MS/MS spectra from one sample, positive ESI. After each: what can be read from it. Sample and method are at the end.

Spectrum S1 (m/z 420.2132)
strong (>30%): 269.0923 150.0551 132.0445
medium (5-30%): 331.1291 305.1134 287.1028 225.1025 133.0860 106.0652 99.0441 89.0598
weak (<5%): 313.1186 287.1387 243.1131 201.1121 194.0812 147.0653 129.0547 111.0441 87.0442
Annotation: Small ions: 133.0860 C6H13O3+, 106.0652 C7H8N+, 99.0441 C5H7O2+, 89.0598 C4H9O2+. Formula candidates: C21H30N3O6+ 0.44. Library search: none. tR 7.2 min.

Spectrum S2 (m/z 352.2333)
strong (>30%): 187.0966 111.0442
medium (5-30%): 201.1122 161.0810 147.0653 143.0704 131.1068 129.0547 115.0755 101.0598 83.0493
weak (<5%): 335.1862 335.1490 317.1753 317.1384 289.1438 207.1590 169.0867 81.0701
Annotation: C16H34NO7+; most likely C16H30O7 as [M+NH4]+. No structure assigned. tR 7.3 min.
Annotated peaks: 187.0966 C9H15O4+ (loss of C7H19NO3); 161.0810 C7H13O4+ (loss of C9H21NO3); 143.0704 C7H11O3+; 131.1068 C7H15O2+; 115.0755 C6H11O2+; 111.0442 C6H7O2+; 101.0598 C5H9O2+; 83.0493 C5H7O+

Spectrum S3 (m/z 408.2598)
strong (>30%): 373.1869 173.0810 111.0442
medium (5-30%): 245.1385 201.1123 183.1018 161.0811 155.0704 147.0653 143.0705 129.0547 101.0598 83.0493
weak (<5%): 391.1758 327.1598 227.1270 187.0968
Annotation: Ion formula probably C19H38NO8+. tR 6.9 min.
Annotated peaks: 245.1385 C12H21O5+ (loss of C7H17NO3); 201.1123 C10H17O4+; 183.1018 C10H15O3+; 173.0810 C8H13O4+; 161.0811 C7H13O4+; 155.0704 C8H11O3+; 143.0705 C7H11O3+; 111.0442 C6H7O2+; 101.0598 C5H9O2+; 83.0493 C5H7O+

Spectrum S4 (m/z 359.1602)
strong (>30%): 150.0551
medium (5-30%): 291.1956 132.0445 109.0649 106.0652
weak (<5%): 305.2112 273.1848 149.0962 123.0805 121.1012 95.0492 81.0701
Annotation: C19H23N2O5+; most likely C19H22N2O5 as [M+H]+. No structure assigned. tR 7.8 min.
Annotated peaks: 150.0551 C8H8NO2+; 132.0445 C8H6NO+; 123.0805 C8H11O+; 109.0649 C7H9O+; 106.0652 C7H8N+

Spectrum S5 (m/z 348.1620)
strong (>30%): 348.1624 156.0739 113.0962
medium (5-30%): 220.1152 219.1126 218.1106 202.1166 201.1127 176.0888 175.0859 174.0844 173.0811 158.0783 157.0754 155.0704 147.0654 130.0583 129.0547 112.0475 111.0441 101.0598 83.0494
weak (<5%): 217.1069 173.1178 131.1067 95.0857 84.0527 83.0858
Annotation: Small ions: 155.0704 C8H11O3+, 113.0962 C7H13O+, 111.0441 C6H7O2+, 101.0598 C5H9O2+, 83.0494 C5H7O+. Formula: undetermined. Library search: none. tR 7.7 min.

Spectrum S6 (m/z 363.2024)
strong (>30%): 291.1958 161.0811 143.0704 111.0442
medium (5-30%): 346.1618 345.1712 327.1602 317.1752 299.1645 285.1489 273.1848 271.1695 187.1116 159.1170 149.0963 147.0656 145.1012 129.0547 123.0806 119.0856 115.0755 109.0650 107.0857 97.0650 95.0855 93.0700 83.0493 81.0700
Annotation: Small ions: 161.0811 C7H13O4+, 159.1170 C12H15+, 149.0963 C10H13O+, 145.1012 C11H13+, 143.0704 C7H11O3+, 123.0806 C8H11O+, 119.0856 C9H11+, 115.0755 C6H11O2+, 111.0442 C6H7O2+, 109.0650 C7H9O+, 107.0857 C8H11+, 97.0650 C6H9O+, 95.0855 C7H11+, 93.0700 C7H9+, 83.0493 C5H7O+, 81.0700 C6H9+. Formula candidates: C17H31O8+ 0.08. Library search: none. tR 6.9 min.

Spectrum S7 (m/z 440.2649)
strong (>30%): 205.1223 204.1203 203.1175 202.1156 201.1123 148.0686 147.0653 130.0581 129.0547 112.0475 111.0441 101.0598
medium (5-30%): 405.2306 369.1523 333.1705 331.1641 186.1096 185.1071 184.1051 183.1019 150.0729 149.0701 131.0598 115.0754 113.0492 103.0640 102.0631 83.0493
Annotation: The ion is C23H38NO7+. This scan alone may not settle the call. Some main peaks are unassigned, so the spectrum may be mixed. tR 7.5 min.

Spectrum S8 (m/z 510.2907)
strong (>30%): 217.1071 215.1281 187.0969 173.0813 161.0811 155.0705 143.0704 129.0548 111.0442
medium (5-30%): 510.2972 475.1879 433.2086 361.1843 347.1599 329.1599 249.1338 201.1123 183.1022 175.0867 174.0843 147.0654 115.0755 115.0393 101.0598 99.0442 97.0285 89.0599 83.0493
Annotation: Ion formula probably C23H44NO11+. tR 7.3 min.
Annotated peaks: 510.2972 C23H44NO11+ (precursor); 433.2086 C20H33O10+ (loss of C3H11NO); 249.1338 C11H21O6+; 217.1071 C10H17O5+; 215.1281 C11H19O4+; 201.1123 C10H17O4+; 187.0969 C9H15O4+; 183.1022 C10H15O3+; 173.0813 C8H13O4+; 161.0811 C7H13O4+; 155.0705 C8H11O3+; 143.0704 C7H11O3+; 115.0755 C6H11O2+; 115.0393 C5H7O3+; 111.0442 C6H7O2+; 101.0598 C5H9O2+; 99.0442 C5H7O2+; 97.0285 C5H5O2+; 89.0599 C4H9O2+; 83.0493 C5H7O+

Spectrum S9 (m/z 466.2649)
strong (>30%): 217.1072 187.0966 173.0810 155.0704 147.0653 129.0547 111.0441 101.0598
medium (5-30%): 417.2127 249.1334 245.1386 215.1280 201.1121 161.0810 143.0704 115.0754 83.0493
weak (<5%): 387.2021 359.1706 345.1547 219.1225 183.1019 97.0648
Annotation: C21H40NO10+; most likely C21H36O10 as [M+NH4]+. No structure assigned. tR 7.8 min.
Annotated peaks: 417.2127 C20H33O9+ (loss of CH7NO); 249.1334 C11H21O6+; 245.1386 C12H21O5+; 217.1072 C10H17O5+; 215.1280 C11H19O4+; 201.1121 C10H17O4+; 187.0966 C9H15O4+; 173.0810 C8H13O4+; 161.0810 C7H13O4+; 155.0704 C8H11O3+; 143.0704 C7H11O3+; 115.0754 C6H11O2+; 111.0441 C6H7O2+; 101.0598 C5H9O2+; 83.0493 C5H7O+

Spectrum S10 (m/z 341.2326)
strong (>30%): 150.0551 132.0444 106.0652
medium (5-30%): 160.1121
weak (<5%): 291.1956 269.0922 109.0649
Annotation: The ion is C19H33O5+. This scan alone may not settle the call. Some main peaks are unassigned, so the spectrum may be mixed. tR 7.8 min.

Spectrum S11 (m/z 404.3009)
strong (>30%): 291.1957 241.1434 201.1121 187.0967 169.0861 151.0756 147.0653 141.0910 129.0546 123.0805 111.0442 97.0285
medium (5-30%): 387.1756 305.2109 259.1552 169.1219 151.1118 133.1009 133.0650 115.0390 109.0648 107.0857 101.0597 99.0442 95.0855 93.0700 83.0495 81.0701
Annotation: Ion formula probably C21H42NO6+. tR 7.8 min.
Annotated peaks: 305.2109 C19H29O3+ (loss of C2H13NO3); 291.1957 C18H27O3+ (loss of C3H15NO3); 259.1552 C13H23O5+ (loss of C8H19NO); 201.1121 C10H17O4+; 187.0967 C9H15O4+; 169.1219 C10H17O2+; 169.0861 C9H13O3+; 151.1118 C10H15O+; 151.0756 C9H11O2+; 141.0910 C8H13O2+; 133.1009 C10H13+; 133.0650 C9H9O+; 123.0805 C8H11O+; 115.0390 C5H7O3+; 111.0442 C6H7O2+; 109.0648 C7H9O+; 107.0857 C8H11+; 101.0597 C5H9O2+; 99.0442 C5H7O2+; 97.0285 C5H5O2+; 95.0855 C7H11+; 93.0700 C7H9+; 83.0495 C5H7O+; 81.0701 C6H9+

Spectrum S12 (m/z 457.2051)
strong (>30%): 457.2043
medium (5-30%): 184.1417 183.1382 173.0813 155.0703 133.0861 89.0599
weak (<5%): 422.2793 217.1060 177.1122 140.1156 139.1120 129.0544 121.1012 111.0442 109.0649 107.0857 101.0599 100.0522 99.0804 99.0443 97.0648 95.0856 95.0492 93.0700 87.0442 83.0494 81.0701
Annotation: C20H34NaO10+; most likely C20H34O10 as [M+Na]+. No structure assigned. Class: Carboxylic acids and derivatives. This ion alone may not settle the call. tR 6.9 min.
Annotated peaks: 457.2043 C20H34NaO10+ (precursor); 183.1382 C11H19O2+; 177.1122 C8H17O4+; 173.0813 C8H13O4+; 155.0703 C8H11O3+; 139.1120 C9H15O+; 133.0861 C6H13O3+; 121.1012 C9H13+; 111.0442 C6H7O2+; 109.0649 C7H9O+; 107.0857 C8H11+; 101.0599 C5H9O2+; 99.0804 C6H11O+; 99.0443 C5H7O2+; 97.0648 C6H9O+; 95.0856 C7H11+; 95.0492 C6H7O+; 93.0700 C7H9+; 89.0599 C4H9O2+; 87.0442 C4H7O2+; 83.0494 C5H7O+; 81.0701 C6H9+

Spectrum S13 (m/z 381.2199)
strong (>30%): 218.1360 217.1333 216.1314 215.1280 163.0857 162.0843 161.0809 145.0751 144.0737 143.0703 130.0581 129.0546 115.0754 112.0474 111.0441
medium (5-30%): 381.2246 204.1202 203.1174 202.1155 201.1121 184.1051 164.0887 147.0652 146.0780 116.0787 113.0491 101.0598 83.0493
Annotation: Small ions: 161.0809 C7H13O4+, 143.0703 C7H11O3+, 115.0754 C6H11O2+, 111.0441 C6H7O2+, 101.0598 C5H9O2+, 83.0493 C5H7O+. Formula: undetermined. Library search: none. tR 8.1 min.

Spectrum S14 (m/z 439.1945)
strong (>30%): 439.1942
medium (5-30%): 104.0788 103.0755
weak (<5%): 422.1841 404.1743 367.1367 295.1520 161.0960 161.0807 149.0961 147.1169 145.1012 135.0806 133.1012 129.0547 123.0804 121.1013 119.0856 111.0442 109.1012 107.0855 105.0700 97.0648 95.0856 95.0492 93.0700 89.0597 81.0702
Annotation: Ion formula probably C20H32NaO9+. This ion alone may not settle the call. tR 7.3 min.
Annotated peaks: 439.1942 C20H32NaO9+ (precursor); 367.1367 C16H24NaO8+ (loss of C4H8O); 295.1520 C14H24NaO5+ (loss of C6H8O4); 149.0961 C10H13O+; 133.1012 C10H13+; 119.0856 C9H11+; 111.0442 C6H7O2+; 103.0755 C5H11O2+; 95.0856 C7H11+; 93.0700 C7H9+

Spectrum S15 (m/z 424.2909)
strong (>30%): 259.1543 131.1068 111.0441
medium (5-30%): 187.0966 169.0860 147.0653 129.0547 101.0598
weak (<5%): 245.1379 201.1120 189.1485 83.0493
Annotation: C20H42NO8+; most likely C20H38O8 as [M+NH4]+. No structure assigned. tR 8.3 min.
Annotated peaks: 189.1485 C10H21O3+; 187.0966 C9H15O4+; 169.0860 C9H13O3+; 131.1068 C7H15O2+; 111.0441 C6H7O2+; 101.0598 C5H9O2+; 83.0493 C5H7O+

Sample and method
Source given for the study: environmental samples
Instrument: Q Exactive
Study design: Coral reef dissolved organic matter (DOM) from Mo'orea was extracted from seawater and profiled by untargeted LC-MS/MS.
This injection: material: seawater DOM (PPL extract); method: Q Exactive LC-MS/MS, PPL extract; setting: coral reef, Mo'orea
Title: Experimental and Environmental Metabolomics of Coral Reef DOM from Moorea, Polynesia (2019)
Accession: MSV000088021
